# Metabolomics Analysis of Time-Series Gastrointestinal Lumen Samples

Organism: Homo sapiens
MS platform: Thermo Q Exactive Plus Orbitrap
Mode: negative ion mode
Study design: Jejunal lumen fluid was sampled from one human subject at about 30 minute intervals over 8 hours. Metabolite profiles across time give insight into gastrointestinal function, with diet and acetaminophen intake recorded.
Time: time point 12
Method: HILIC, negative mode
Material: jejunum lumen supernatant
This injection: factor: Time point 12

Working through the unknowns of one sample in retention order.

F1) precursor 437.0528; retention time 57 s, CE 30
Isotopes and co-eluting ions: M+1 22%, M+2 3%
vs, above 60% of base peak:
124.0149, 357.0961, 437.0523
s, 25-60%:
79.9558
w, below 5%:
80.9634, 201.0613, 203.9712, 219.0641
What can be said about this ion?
Formula candidates: C19H17O10S- (59% of fragment height). Top candidate: [M-H]- of C19H18O10S. Assuming C19H17O10S-: assigned ions: 357.0961 C19H17O7-, 219.0641 C12H11O4-, 80.9634 HO3S-. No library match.

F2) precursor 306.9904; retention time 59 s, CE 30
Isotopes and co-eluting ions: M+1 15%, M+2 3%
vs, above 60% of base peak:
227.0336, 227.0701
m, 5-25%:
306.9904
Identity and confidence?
Tentative composition C13H7O7S-.
Candidates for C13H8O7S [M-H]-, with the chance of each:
- Urolithin a 3-sulfate, O=c1oc2cc(OS(=O)(=O)O)ccc2c2ccc(O)cc12 (0.13)
- not listed (0.87)
Fragment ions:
- 306.9904 C13H7O7S- (precursor)
- 227.0336 C13H7O4- (SO3 lost)

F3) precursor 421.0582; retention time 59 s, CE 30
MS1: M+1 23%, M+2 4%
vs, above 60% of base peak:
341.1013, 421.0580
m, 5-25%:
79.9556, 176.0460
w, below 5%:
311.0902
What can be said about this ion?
Likely formula C19H18O9S ([M-H]-, ion C19H17O9S-).

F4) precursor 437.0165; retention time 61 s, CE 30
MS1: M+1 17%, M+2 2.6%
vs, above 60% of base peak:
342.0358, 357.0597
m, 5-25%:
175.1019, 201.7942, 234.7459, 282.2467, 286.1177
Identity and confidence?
Tentative composition C18H13O11S-.
Fragment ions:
- 357.0597 C18H13O8- (SO3 lost)
- 342.0358 C17H10O8-•

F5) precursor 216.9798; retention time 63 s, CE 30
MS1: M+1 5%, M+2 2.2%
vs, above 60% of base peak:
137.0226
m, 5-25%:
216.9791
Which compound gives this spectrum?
Tentative composition C7H5O6S-.
Fragment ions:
- 216.9791 C7H5O6S- (precursor)
- 137.0226 C7H5O3- (SO3 lost)

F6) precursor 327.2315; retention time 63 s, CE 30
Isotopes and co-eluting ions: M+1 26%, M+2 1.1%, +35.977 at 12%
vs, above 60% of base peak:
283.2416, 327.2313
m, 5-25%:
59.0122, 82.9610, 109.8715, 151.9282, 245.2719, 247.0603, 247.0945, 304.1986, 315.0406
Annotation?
Likely formula C22H32O2 ([M-H]-, ion C22H31O2-).

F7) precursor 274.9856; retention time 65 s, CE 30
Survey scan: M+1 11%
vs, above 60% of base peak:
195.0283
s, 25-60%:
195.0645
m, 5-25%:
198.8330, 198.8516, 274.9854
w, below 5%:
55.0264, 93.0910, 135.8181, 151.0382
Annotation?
Tentative composition C9H7O8S-. Another ion of the same compound would help confirm this.
Fragment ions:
- 274.9854 C9H7O8S- (precursor)
- 195.0283 C9H7O5- (SO3 lost)
- 151.0382 C8H7O3-

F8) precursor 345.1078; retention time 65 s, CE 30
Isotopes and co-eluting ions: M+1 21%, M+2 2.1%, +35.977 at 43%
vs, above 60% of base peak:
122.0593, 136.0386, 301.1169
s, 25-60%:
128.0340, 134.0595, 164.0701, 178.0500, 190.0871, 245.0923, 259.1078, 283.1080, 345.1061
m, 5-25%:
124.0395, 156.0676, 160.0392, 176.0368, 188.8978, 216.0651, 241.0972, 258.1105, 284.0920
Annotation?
Tentative composition C17H17N2O6-.
Fragment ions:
- 345.1061 C17H17N2O6- (precursor)
- 301.1169 C16H17N2O4- (CO2 lost)
- 258.1105 C15H16NO3- (C2HNO3 lost)
- 216.0651 C12H10NO3-
- 178.0500 C9H8NO3-
- 164.0701 C9H10NO2-
- 160.0392 C9H6NO2-
- 156.0676 C10H8N2-•
- 136.0386 C7H6NO2-
- 134.0595 C8H8NO-
- 128.0340 C5H6NO3-
- 124.0395 C6H6NO2-
- 122.0593 C7H8NO-

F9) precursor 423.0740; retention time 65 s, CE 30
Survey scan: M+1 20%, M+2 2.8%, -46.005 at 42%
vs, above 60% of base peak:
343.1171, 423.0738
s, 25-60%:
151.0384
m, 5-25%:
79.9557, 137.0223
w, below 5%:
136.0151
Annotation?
Ion formula C19H19O9S-; adduct and structure open.

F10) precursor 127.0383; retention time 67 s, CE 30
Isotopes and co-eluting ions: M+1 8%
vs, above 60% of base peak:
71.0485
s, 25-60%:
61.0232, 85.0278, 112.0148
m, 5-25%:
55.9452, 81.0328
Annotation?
Neutral losses: C2H2O to 85.0278, CH2O2 to 81.0328. No confident formula. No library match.

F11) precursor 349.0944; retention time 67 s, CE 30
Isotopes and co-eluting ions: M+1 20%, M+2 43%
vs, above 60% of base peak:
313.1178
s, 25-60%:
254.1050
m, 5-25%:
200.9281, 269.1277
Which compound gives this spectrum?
Tentative composition C17H18ClN2O4-.
Fragment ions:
- 313.1178 C17H17N2O4- (HCl lost)
- 269.1277 C16H17N2O2- (CHClO2 lost)

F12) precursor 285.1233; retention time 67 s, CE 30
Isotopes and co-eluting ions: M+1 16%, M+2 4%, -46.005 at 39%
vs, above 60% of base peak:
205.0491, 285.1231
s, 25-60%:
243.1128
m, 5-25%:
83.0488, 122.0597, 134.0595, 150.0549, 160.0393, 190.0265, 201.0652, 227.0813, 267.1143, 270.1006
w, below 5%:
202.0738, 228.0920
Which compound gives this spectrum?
Ion formula C16H17N2O3-; adduct and structure open.

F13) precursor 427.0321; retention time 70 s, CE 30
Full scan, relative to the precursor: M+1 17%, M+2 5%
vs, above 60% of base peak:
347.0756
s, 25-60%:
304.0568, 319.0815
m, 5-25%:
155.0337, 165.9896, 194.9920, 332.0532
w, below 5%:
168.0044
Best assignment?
Tentative composition C17H15O11S-.

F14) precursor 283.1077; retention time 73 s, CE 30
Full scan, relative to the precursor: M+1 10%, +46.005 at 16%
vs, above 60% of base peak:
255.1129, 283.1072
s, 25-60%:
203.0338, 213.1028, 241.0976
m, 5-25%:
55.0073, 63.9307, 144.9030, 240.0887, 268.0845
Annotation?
Tentative composition C16H15N2O3-. Another ion of the same compound would help confirm this.

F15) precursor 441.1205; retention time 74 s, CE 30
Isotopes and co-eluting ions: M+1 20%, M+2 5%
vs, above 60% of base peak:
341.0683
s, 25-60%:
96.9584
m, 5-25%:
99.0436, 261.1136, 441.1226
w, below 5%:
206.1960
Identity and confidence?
Formula candidates: C20H25O9S- (80% of fragment height). Top candidate: [M-H]- of C20H26O9S. Assuming C20H25O9S-: assigned ions: 341.0683 C15H17O7S-, 261.1136 C12H21O4S-, 99.0436 C5H7O2-, 96.9584 HO4S-. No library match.

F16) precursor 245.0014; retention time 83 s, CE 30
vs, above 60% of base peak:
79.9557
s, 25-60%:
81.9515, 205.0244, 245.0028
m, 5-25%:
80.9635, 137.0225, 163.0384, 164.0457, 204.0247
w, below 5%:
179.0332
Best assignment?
Reads as multiply charged ion. Another ion of the same compound would help confirm this. The spectrum may be mixed.

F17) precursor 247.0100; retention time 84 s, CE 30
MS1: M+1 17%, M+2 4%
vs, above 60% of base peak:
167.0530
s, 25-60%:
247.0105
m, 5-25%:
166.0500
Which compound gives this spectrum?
Ion formula C8H8NO6S-; adduct and structure open. The selected precursor is its M+1 isotope peak.

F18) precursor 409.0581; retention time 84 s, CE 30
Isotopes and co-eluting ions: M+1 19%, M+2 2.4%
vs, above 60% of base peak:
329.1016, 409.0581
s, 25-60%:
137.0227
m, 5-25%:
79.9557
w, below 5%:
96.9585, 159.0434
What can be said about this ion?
Likely formula C18H18O9S ([M-H]-, ion C18H17O9S-).

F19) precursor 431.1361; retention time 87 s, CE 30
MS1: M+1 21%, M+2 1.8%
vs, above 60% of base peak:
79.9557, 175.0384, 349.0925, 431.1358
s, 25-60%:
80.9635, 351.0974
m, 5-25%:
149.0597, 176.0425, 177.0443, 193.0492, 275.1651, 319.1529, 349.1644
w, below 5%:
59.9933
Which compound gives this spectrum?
Likely formula C18H26O7S ([M+HCOO]-, ion C19H27O9S-). Another ion of the same compound would help confirm this.
Fragment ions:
- 431.1358 C19H27O9S- (precursor)
- 349.0925 C14H21O8S- (C5H6O lost)
- 319.1529 C18H23O5-
- 193.0492 C10H9O4-
- 175.0384 C10H7O3-
- 149.0597 C9H9O2-
- 80.9635 HO3S-
